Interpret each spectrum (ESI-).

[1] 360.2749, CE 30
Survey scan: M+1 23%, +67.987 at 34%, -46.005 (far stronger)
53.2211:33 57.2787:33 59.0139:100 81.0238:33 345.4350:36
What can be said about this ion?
The ion is C19H38NO5-. A better scan would help confirm this. Much of the strong signal is not assigned to this ion. RT = 3.2 min

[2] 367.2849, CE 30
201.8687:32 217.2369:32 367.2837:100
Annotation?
Ion formula probably C22H39O4-. A better scan would help confirm this. The spectrum may be mixed. RT = 3.2 min

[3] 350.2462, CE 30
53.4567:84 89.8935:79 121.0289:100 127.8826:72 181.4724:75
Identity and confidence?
The ion is C18H37ClNO3-. Another ion of the same compound would help confirm this. Much of the strong signal is not assigned to this ion. RT = 3.3 min

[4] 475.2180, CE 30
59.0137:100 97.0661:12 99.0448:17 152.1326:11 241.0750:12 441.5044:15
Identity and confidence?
Ion formula probably C22H35O11-. Another ion of the same compound would help confirm this. The spectrum may be mixed. RT = 3.3 min.
Peak assignments: 59.0137 = C2H3O2-; 97.0661 = C6H9O-; 99.0448 = C5H7O2-

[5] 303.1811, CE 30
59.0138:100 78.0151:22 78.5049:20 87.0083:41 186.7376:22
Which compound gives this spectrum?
Ion formula probably C15H27O6-. The spectrum may be mixed. RT = 3.2 min.
Peak assignments: 59.0138 = C2H3O2-; 87.0083 = C3H3O3-

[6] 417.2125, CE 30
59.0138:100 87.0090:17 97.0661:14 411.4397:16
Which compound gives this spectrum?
Ion formula probably C20H33O9-. The spectrum may be mixed. RT = 3.3 min.
Peak assignments: 59.0138 = C2H3O2-; 87.0090 = C3H3O3-; 97.0661 = C6H9O-

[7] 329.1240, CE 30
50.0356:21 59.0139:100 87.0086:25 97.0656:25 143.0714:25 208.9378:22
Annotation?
Ion formula probably C15H21O8-. A better scan would help confirm this. The spectrum may be mixed. RT = 3.3 min.
Peak assignments: 59.0139 = C2H3O2-; 87.0086 = C3H3O3-; 97.0656 = C6H9O-; 143.0714 = C7H11O3- (C8H10O5 lost)

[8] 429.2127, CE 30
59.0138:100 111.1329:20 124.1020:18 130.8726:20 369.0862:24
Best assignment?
Ion formula probably C21H33O9-. A better scan would help confirm this. The spectrum may be mixed. RT = 3.2 min.
Peak assignments: 59.0138 = C2H3O2-

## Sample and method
Organism: Caenorhabditis elegans
MS platform: Thermo Orbitrap ID-X Tribrid
Medium: NGM plates with OP50, 51 mM NaCl
Method: negative mode lipidomics, C18
Time: day 1 adult
Material: whole worms (day 1 adults)
Genotype: osm-8(dr170) mutant
Sample: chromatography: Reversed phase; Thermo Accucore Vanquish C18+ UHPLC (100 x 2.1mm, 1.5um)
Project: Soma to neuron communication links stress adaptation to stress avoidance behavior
